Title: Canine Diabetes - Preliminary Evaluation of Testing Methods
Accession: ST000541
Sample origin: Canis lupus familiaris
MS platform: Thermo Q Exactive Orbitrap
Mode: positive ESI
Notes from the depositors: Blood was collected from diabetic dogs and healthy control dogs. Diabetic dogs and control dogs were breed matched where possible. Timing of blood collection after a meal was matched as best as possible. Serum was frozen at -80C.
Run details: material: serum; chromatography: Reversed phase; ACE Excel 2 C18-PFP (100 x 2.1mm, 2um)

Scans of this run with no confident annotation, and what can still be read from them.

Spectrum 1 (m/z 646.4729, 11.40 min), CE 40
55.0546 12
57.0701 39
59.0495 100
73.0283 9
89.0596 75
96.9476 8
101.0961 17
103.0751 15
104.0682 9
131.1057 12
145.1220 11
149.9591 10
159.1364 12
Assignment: Unknown.

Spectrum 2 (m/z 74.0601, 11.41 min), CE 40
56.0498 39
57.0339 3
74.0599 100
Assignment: Fragments: 57.0339 C3H5O+, 56.0498 C3H6N+. C3H8NO+; most likely C3H7NO as [M+H]+. No structure assigned.
Structure candidates for C3H7NO [M+H]+, most likely first: Aminoacetone, CC(=O)CN 24%; Acetone oxime, CC(C)=NO 6%; N-Methylacetamide, CNC(C)=O 3%; 3-Aminopropanal, NCCC=O 3%; none of these 64%

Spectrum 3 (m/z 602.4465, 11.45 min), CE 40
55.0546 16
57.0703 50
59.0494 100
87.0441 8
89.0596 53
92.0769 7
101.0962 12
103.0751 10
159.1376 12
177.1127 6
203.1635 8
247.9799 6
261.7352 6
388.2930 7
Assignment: C29H64NO11+; most likely C29H60O11 as [M+NH4]+. No structure assigned. Class: Organooxygen compounds.

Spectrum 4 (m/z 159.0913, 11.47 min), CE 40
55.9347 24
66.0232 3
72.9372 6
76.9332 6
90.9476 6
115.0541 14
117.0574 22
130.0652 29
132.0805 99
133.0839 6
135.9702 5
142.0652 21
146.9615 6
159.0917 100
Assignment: C10H11N2+; most likely C10H10N2 as [M+H]+. No structure assigned.
Structure candidates for C10H10N2 [M+H]+, most likely first: 1,2,3,4-tetrahydropyrrolo[2,3-b]indole, c1ccc2c3c([nH]c2c1)NCC3 15%; none of these 85%

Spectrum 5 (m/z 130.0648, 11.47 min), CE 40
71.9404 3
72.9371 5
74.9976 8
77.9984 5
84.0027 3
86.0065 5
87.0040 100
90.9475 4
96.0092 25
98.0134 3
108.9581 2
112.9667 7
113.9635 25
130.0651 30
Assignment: Tentative composition C9H8N+. Possibly formed in the source. Some main peaks are unassigned, so the spectrum may be mixed.

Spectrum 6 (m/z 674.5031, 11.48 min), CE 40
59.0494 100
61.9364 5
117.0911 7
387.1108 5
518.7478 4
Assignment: [M+NH4]+ of C33H68O12, probably PPG (11), CC(O)COC(C)COC(C)COC(C)COC(C)COC(C)COC(C)COC(C)COC(C)COC(C)COC(C)CO. Class: Organooxygen compounds. A better scan would help confirm this.
Structure candidates for C33H68O12 [M+NH4]+, most likely first: PPG (11), CC(O)COC(C)COC(C)COC(C)COC(C)COC(C)COC(C)COC(C)COC(C)COC(C)COC(C)CO 87%; none of these 13%

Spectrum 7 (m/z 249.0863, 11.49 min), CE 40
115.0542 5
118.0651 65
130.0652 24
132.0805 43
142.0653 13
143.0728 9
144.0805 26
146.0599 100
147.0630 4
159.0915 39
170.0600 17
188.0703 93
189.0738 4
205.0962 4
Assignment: [M+H]+ of C12H12N2O4; best candidate, uncertain: 2-(carboxyamino)-3-(1H-indol-3-yl)propanoic acid, O=C(O)NC(Cc1c[nH]c2ccccc12)C(=O)O. Class: Carboxylic acids and derivatives.
Structure candidates for C12H12N2O4 [M+H]+, most likely first: 2-(carboxyamino)-3-(1H-indol-3-yl)propanoic acid, O=C(O)NC(Cc1c[nH]c2ccccc12)C(=O)O 64%; 3-(2-amino-2-carboxyethyl)indole-1-carboxylic acid, NC(Cc1cn(C(=O)O)c2ccccc12)C(=O)O 3%; none of these 33%

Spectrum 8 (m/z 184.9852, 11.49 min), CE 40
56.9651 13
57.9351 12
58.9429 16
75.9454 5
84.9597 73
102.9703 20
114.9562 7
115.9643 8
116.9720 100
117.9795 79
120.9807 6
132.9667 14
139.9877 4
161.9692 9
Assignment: Likely inorganic or metal-containing ion.

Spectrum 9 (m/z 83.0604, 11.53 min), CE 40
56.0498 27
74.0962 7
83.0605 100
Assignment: C4H7N2+; most likely C4H6N2 as [M+H]+. No structure assigned.
Structure candidates for C4H6N2 [M+H]+, most likely first: Fomepizole, Cc1cn[nH]c1 21%; 4-methylimidazole, Cc1cnc[nH]1 7%; none of these 72%

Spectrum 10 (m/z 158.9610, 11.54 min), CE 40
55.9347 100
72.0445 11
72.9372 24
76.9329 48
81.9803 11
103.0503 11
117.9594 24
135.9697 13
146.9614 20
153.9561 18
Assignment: Likely inorganic or metal-containing ion.

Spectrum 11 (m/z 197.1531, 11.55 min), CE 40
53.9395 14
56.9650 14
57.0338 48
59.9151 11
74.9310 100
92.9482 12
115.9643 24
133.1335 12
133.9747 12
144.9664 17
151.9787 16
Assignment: Tentative composition C12H21O2+. The call may need more than this one scan. Some main peaks are unassigned, so the spectrum may be mixed.

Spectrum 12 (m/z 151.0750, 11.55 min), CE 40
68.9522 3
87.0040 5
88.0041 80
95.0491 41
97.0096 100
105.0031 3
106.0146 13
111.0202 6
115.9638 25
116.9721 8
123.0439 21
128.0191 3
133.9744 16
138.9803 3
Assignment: The ion is C9H11O2+. Possibly formed in the source. Some main peaks are unassigned, so the spectrum may be mixed.

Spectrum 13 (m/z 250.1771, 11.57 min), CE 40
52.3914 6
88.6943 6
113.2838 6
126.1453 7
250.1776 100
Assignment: The ion is C13H25NNaO2+. Another ion of the same compound would help confirm this.

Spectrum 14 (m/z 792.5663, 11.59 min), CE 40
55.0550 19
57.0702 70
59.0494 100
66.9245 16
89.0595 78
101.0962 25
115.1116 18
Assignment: No annotation.

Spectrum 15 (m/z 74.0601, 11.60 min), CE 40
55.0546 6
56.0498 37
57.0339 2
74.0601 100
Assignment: Main product ions: 57.0339 C3H5O+, 56.0498 C3H6N+. C3H8NO+; most likely C3H7NO as [M+H]+. No structure assigned.
Structure candidates for C3H7NO [M+H]+, most likely first: Aminoacetone, CC(=O)CN 24%; Acetone oxime, CC(C)=NO 6%; N-Methylacetamide, CNC(C)=O 3%; 3-Aminopropanal, NCCC=O 3%; none of these 64%

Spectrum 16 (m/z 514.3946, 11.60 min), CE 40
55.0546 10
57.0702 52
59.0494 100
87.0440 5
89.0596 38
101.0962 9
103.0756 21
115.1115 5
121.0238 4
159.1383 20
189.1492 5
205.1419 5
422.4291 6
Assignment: Fragment formulas: 59.0494 C3H7O+, 57.0702 C4H9+. Tentative composition C25H56NO9+.

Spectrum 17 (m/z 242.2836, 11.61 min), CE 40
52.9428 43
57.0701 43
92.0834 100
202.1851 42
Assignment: The ion is C16H36N+. Some main peaks are unassigned, so the spectrum may be mixed.

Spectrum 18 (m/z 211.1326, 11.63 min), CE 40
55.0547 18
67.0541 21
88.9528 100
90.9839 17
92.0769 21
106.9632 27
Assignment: Tentative composition C12H19O3+. A better scan would help confirm this. Some main peaks are unassigned, so the spectrum may be mixed.

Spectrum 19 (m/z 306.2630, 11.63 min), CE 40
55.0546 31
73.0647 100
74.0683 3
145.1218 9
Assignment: Peaks explained: 145.1218 C8H17O2+, 73.0647 C4H9O+, 55.0546 C4H7+. Tentative composition C16H36NO4+.
Structure candidates for C16H32O4 [M+NH4]+, most likely first: 1,6,11,16-tetraoxacycloicosane, C1CCOCCCCOCCCCOCCCCOC1 18%; none of these 82%

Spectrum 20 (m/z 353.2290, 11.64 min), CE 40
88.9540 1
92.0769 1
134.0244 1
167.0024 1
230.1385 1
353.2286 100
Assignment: The ion is C18H34NaO5+. Another ion of the same compound would help confirm this.

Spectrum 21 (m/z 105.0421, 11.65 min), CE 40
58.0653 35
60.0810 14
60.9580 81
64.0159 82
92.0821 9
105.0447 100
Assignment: No annotation.

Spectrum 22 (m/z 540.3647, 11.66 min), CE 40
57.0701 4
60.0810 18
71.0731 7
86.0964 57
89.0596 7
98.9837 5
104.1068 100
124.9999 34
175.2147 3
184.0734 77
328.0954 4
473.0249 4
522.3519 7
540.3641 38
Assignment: Fragment formulas: 184.0734 C5H15NO4P+, 124.9999 C2H6O4P+, 104.1068 C5H14NO+, 89.0596 C4H9O2+, 86.0964 C5H12N+, 60.0810 C3H10N+. C26H55NO8P+; most likely C26H54NO8P as [M+H]+. No structure assigned.

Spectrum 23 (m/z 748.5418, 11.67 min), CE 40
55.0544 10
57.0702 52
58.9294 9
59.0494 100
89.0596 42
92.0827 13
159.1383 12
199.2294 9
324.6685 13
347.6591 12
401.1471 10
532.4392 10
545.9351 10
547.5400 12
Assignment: Not annotated.

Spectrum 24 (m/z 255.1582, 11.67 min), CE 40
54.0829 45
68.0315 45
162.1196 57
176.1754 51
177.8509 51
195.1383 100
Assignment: Tentative composition C14H23O4+. A better scan would help confirm this. Some main peaks are unassigned, so the spectrum may be mixed.

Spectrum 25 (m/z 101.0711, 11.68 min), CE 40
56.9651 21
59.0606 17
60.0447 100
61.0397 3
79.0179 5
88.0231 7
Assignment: Tentative composition C4H9N2O+.

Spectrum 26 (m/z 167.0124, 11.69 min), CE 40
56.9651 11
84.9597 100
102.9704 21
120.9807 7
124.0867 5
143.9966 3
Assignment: Likely inorganic or metal-containing ion.

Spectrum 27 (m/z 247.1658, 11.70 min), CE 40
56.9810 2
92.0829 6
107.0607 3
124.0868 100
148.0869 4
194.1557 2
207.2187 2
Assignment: Tentative composition C12H19N6+.

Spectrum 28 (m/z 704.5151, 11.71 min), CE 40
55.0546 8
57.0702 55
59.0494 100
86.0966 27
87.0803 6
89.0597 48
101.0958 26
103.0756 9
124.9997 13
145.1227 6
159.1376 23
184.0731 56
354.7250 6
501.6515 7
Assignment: No confident match or formula.

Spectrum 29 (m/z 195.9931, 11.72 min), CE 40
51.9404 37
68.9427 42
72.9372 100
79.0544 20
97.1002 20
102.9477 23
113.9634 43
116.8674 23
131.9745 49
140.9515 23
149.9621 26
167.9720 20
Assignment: Likely inorganic or metal-containing ion.
